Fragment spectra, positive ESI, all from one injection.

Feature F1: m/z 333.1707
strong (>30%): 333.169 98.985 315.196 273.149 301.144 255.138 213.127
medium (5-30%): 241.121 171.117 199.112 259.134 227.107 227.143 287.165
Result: Composition C19H25O5+; not identified further. Retention time: 307 s.
Annotated peaks: 333.169 C19H25O5+ (precursor); 301.144 C18H21O4+; 287.165 C18H23O3+; 273.149 C17H21O3+; 259.134 C16H19O3+; 255.138 C17H19O2+; 227.143 C16H19O+; 227.107 C15H15O2+; 213.127 C15H17O+; 199.112 C14H15O+; 171.117 C13H15+

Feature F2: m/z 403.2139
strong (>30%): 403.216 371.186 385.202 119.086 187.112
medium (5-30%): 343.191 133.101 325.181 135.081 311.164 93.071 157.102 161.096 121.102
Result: Ion formula probably C23H31O6+. Retention time: 304 s.
Structure candidates for C23H30O6 [M+H]+, most likely first: Cortisone acetate, CC(=O)OCC(=O)C1(O)CCC2C3CCC4=CC(=O)CCC4(C)C3C(=O)CC21C 10%; CC(=O)OCC(=O)C1CCC2C3CCC4=CC(=O)CCC4(C)C3C(O)CC12C=O 3%; none of these 87%
Annotated peaks: 403.216 C23H31O6+ (precursor); 385.202 C23H29O5+; 371.186 C22H27O5+; 343.191 C21H27O4+; 325.181 C21H25O3+; 311.164 C20H23O3+; 187.112 C13H15O+; 161.096 C11H13O+; 157.102 C12H13+; 135.081 C9H11O+; 133.101 C10H13+; 121.102 C9H13+; 119.086 C9H11+; 93.071 C7H9+

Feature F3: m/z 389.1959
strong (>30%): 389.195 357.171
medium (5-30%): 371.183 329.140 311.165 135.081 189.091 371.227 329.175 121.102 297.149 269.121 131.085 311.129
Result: Likely formula C22H28O6 ([M+H]+, ion C22H29O6+). Retention time: 285 s.
Structure candidates for C22H28O6 [M+H]+, most likely first: Quassin, COC1=CC(C)C2CC3OC(=O)CC4C(C)=C(OC)C(=O)C(C2(C)C1=O)C34C 44%; COC1=CC(C)C2CC3OC(=O)C=C4C(C)C5OCOC5C(C43C)C2(C)C1=O 12%; COC1(C)C2(C(C)C)OC2C2OC23C2(C)CCC4=C(COC4=O)C2CC2OC213 5%; none of these 39%
Annotated peaks: 389.195 C22H29O6+ (precursor); 357.171 C21H25O5+; 329.175 C20H25O4+; 329.140 C19H21O5+; 311.165 C20H23O3+; 311.129 C19H19O4+; 297.149 C19H21O3+; 189.091 C12H13O2+; 135.081 C9H11O+; 131.085 C10H11+; 121.102 C9H13+

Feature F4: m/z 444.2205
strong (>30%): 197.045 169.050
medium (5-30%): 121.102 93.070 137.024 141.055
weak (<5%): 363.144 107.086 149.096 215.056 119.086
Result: Ranked ion formulas (unconfirmed): C21H34NO9+ (98% of fragment height). Low-mass fragments fit 121.102 C9H13+, 93.070 C7H9+. Retention time: 329 s.

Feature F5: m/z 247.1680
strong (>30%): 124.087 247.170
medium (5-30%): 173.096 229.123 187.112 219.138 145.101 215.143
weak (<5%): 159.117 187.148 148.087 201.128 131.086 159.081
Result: Composition C16H23O2+; not identified further. Retention time: 304 s.

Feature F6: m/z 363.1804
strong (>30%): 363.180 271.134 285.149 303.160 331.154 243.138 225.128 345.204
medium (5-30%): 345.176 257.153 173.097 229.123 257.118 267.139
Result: Likely formula C20H26O6 ([M+H]+, ion C20H27O6+). Retention time: 291 s.
Annotated peaks: 363.180 C20H27O6+ (precursor); 331.154 C19H23O5+; 303.160 C18H23O4+; 285.149 C18H21O3+; 271.134 C17H19O3+; 267.139 C18H19O2+; 257.153 C17H21O2+; 257.118 C16H17O3+; 243.138 C16H19O2+; 229.123 C15H17O2+; 225.128 C16H17O+; 173.097 C12H13O+

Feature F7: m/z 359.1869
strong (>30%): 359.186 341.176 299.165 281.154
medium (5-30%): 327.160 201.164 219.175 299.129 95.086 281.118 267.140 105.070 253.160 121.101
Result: Ion formula probably C21H27O5+. This scan alone may not settle the call. Retention time: 294 s.
Structure candidates for C21H26O5 [M+H]+, most likely first: COC1C23OC2CC2C4=C(CCC2(C)C3=CC2OC21C(C)C)C(=O)OC4 6%; COC(=O)C1=CCCC2C1(C)CCC(C)C21CC(c2ccoc2)OC1=O 3%; CC1CC2(C)C(CC3OC34C(=O)C(C(C)C)CC3OC324)C2=C1C(=O)OC2 3%; none of these 88%
Annotated peaks: 359.186 C21H27O5+ (precursor); 341.176 C21H25O4+; 327.160 C20H23O4+; 299.165 C19H23O3+; 299.129 C18H19O4+; 281.154 C19H21O2+; 281.118 C18H17O3+; 267.140 C18H19O2+; 253.160 C18H21O+; 219.175 C15H23O+; 201.164 C15H21+; 121.101 C9H13+; 105.070 C8H9+; 95.086 C7H11+

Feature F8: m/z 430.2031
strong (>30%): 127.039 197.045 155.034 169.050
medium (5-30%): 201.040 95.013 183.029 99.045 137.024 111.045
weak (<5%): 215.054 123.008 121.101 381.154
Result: Low-mass fragments fit 99.045 C5H7O2+, 95.013 C5H3O2+. Retention time: 302 s.

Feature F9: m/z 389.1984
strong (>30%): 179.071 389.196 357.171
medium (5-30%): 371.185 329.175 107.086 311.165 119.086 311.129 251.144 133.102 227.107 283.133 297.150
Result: Likely formula C22H28O6 ([M+H]+, ion C22H29O6+). Class: Prenol lipids. Retention time: 289 s.
Structure candidates for C22H28O6 [M+H]+, most likely first: Quassin, COC1=C(C)C2CC(=O)OC3CC4C(C)=CC(OC)C(=O)C4(C)C(C1=O)C32C 25%; none of these 75%
Annotated peaks: 389.196 C22H29O6+ (precursor); 371.185 C22H27O5+; 357.171 C21H25O5+; 329.175 C20H25O4+; 311.165 C20H23O3+; 311.129 C19H19O4+; 297.150 C19H21O3+; 283.133 C18H19O3+; 251.144 C18H19O+; 227.107 C15H15O2+; 179.071 C10H11O3+; 133.102 C10H13+; 119.086 C9H11+; 107.086 C8H11+

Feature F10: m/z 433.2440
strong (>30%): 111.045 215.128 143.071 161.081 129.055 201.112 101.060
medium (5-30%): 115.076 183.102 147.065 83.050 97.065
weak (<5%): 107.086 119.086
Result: Likely formula C21H36O9 ([M+H]+, ion C21H37O9+). Retention time: 291 s.
Annotated peaks: 215.128 C11H19O4+; 201.112 C10H17O4+; 183.102 C10H15O3+; 161.081 C7H13O4+; 147.065 C6H11O4+; 143.071 C7H11O3+; 129.055 C6H9O3+; 115.076 C6H11O2+; 111.045 C6H7O2+; 101.060 C5H9O2+; 97.065 C6H9O+; 83.050 C5H7O+

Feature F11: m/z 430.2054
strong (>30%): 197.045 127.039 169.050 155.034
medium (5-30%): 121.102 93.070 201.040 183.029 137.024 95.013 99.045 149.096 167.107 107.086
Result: Ion formula probably C20H32NO9+. This scan alone may not settle the call. Retention time: 297 s.
Annotated peaks: 201.040 C8H9O6+; 197.045 C9H9O5+; 183.029 C8H7O5+; 169.050 C8H9O4+; 167.107 C10H15O2+; 155.034 C7H7O4+; 149.096 C10H13O+; 137.024 C7H5O3+; 127.039 C6H7O3+; 121.102 C9H13+; 107.086 C8H11+; 99.045 C5H7O2+; 95.013 C5H3O2+; 93.070 C7H9+

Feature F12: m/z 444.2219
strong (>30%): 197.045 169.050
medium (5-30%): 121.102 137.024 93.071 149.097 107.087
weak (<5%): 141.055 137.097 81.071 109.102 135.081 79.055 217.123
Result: Ranked ion formulas (unconfirmed): C21H34NO9+ (97% of fragment height). Top candidate: [M+NH4]+ of C21H30O9. If C21H34NO9+: fragments: 197.045 C9H9O5+, 169.050 C8H9O4+, 149.097 C10H13O+, 141.055 C7H9O3+, 137.097 C9H13O+, 137.024 C7H5O3+, 135.081 C9H11O+, 121.102 C9H13+, 109.102 C8H13+, 107.087 C8H11+, 93.071 C7H9+, 81.071 C6H9+. Retention time: 323 s.

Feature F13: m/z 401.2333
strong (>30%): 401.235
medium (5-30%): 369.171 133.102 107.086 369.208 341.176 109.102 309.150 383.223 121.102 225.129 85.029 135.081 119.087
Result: Ion formula probably C24H33O5+. Retention time: 329 s.
Annotated peaks: 401.235 C24H33O5+ (precursor); 383.223 C24H31O4+; 369.208 C23H29O4+; 341.176 C21H25O4+; 225.129 C16H17O+; 135.081 C9H11O+; 133.102 C10H13+; 121.102 C9H13+; 119.087 C9H11+; 109.102 C8H13+; 107.086 C8H11+; 85.029 C4H5O2+

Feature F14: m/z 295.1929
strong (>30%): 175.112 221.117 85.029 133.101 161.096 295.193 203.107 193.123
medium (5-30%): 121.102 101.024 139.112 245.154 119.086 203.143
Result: Low-mass fragments fit 133.101 C10H13+, 121.102 C9H13+, 119.086 C9H11+, 101.024 C4H5O3+, 85.029 C4H5O2+. Retention time: 319 s.

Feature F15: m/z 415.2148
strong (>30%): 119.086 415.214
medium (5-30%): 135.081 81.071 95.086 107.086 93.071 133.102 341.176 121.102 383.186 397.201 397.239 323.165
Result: Low-mass fragments fit 133.102 C10H13+, 121.102 C9H13+, 119.086 C9H11+, 107.086 C8H11+, 95.086 C7H11+, 93.071 C7H9+, 81.071 C6H9+. Retention time: 306 s.

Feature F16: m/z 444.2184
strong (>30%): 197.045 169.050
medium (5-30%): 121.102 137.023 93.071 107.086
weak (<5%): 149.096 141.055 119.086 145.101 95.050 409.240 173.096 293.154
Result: Ion formula probably C28H30NO4+. This scan alone may not settle the call. Some main peaks are unassigned, so the spectrum may be mixed. Retention time: 332 s.

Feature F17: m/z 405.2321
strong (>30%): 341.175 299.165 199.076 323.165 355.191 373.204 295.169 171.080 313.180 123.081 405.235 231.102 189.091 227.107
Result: Unknown. Retention time: 307 s.

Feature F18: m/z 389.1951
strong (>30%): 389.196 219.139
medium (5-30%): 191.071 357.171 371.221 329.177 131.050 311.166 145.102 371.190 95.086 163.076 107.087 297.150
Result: Ion formula probably C22H29O6+. Retention time: 303 s.
Annotated peaks: 389.196 C22H29O6+ (precursor); 357.171 C21H25O5+; 329.177 C20H25O4+; 311.166 C20H23O3+; 297.150 C19H21O3+; 219.139 C14H19O2+; 191.071 C11H11O3+; 163.076 C10H11O2+; 145.102 C11H13+; 131.050 C9H7O+; 107.087 C8H11+; 95.086 C7H11+

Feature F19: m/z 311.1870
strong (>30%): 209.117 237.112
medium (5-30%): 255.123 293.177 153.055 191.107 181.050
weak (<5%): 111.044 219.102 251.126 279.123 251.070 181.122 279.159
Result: Likely formula C17H26O5 ([M+H]+, ion C17H27O5+). Retention time: 305 s.
Annotated peaks: 293.177 C17H25O4+; 255.123 C13H19O5+; 237.112 C13H17O4+; 209.117 C12H17O3+; 191.107 C12H15O2+; 181.050 C9H9O4+; 153.055 C8H9O3+; 111.044 C6H7O2+

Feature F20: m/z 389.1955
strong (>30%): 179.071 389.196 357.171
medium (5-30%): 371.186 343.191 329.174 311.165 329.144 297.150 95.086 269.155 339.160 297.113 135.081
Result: Likely Quassin, COC1=CC(C)C2CC3OC(=O)CC4C(C)=C(OC)C(=O)C(C2(C)C1=O)C34C (C22H28O6, [M+H]+). Retention time: 290 s.
Structure candidates for C22H28O6 [M+H]+, most likely first: Quassin, COC1=CC(C)C2CC3OC(=O)CC4C(C)=C(OC)C(=O)C(C2(C)C1=O)C34C 76%; COC1=CC(C)C2CC3OC(=O)C=C4C(C)C5OCOC5C(C43C)C2(C)C1=O 9%; none of these 15%
Annotated peaks: 389.196 C22H29O6+ (precursor); 371.186 C22H27O5+; 357.171 C21H25O5+; 343.191 C21H27O4+; 339.160 C21H23O4+; 329.174 C20H25O4+; 311.165 C20H23O3+; 297.150 C19H21O3+; 269.155 C18H21O2+; 179.071 C10H11O3+; 135.081 C9H11O+; 95.086 C7H11+

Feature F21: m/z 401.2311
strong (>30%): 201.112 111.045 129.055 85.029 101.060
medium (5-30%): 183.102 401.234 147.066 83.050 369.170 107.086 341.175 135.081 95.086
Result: Likely formula C24H32O5 ([M+H]+, ion C24H33O5+). Retention time: 319 s.
Annotated peaks: 401.234 C24H33O5+ (precursor); 341.175 C21H25O4+; 201.112 C10H17O4+; 183.102 C10H15O3+; 147.066 C6H11O4+; 135.081 C9H11O+; 129.055 C6H9O3+; 111.045 C6H7O2+; 107.086 C8H11+; 101.060 C5H9O2+; 95.086 C7H11+; 85.029 C4H5O2+; 83.050 C5H7O+

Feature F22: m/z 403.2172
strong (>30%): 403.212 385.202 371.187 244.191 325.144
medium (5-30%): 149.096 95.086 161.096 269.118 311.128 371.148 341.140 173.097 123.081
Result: Ion formula probably C19H32NO8+. What was isolated is the M+1 isotope of that ion. Retention time: 288 s.

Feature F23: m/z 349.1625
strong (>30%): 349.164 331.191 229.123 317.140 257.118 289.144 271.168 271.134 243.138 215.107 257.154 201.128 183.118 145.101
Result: Ion formula probably C17H26NaO6+. This ion alone may not settle the call. Retention time: 289 s.
Annotated peaks: 349.164 C17H26NaO6+ (precursor); 271.168 C16H24NaO2+; 271.134 C17H19O3+; 257.118 C16H17O3+; 243.138 C16H19O2+; 229.123 C15H17O2+; 215.107 C14H15O2+; 201.128 C14H17O+; 183.118 C14H15+; 145.101 C11H13+

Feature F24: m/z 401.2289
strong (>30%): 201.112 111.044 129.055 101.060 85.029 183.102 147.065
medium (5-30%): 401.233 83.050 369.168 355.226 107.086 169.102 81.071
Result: Ranked ion formulas (unconfirmed): C19H33N2O7+ (91% of fragment height). Top candidate: [M+H]+ of C19H32N2O7. If C19H33N2O7+: peaks explained: 355.226 C18H31N2O5+, 201.112 C10H17O4+, 183.102 C10H15O3+, 169.102 C13H13+, 147.065 C6H11O4+, 129.055 C6H9O3+, 111.044 C6H7O2+, 107.086 C8H11+, 101.060 C5H9O2+, 85.029 C4H5O2+, 83.050 C5H7O+, 81.071 C6H9+. Retention time: 318 s.

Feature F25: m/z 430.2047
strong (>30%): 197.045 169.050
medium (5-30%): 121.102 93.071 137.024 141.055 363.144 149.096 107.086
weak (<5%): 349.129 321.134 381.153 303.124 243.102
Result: Probably not a sample metabolite as such: calcium adduct ion, CaC15H38N2O7S+. Retention time: 286 s.

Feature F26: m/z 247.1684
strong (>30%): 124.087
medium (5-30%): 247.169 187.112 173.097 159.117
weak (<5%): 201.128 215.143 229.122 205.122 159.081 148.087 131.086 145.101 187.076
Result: Composition C16H23O2+; not identified further. Retention time: 298 s.

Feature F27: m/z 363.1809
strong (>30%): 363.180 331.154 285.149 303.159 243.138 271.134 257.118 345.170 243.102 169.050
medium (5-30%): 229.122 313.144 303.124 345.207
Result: Likely formula C20H26O6 ([M+H]+, ion C20H27O6+). Retention time: 286 s.
Annotated peaks: 363.180 C20H27O6+ (precursor); 345.170 C20H25O5+; 331.154 C19H23O5+; 313.144 C19H21O4+; 303.159 C18H23O4+; 303.124 C17H19O5+; 285.149 C18H21O3+; 271.134 C17H19O3+; 257.118 C16H17O3+; 243.138 C16H19O2+; 243.102 C15H15O3+; 229.122 C15H17O2+; 169.050 C8H9O4+

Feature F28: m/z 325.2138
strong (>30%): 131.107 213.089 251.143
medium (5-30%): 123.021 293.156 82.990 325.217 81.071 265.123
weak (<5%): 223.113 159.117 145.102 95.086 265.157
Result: Ion formula probably C15H34O5P+. Retention time: 350 s.
Annotated peaks: 325.217 C15H34O5P+ (precursor); 213.089 C7H18O5P+; 159.117 C12H15+; 145.102 C11H13+; 131.107 C7H15O2+; 123.021 C3H8O3P+; 82.990 H4O3P+; 81.071 C6H9+

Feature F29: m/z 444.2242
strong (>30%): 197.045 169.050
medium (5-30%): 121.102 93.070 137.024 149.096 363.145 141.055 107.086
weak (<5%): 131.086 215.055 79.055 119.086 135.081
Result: Ranked ion formulas (unconfirmed): C21H34NO9+ (97% of fragment height). Low-mass fragments fit 121.102 C9H13+, 107.086 C8H11+, 93.070 C7H9+. Retention time: 330 s.

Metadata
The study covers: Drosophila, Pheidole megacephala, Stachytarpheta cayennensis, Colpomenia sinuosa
Acquired on: Q Exactive
Material: seawater dissolved organic matter
Method: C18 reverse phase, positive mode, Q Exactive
Extract: methanol (100%)
Latitude and longitude as deposited: 21.63 N, 158.04 W
Title: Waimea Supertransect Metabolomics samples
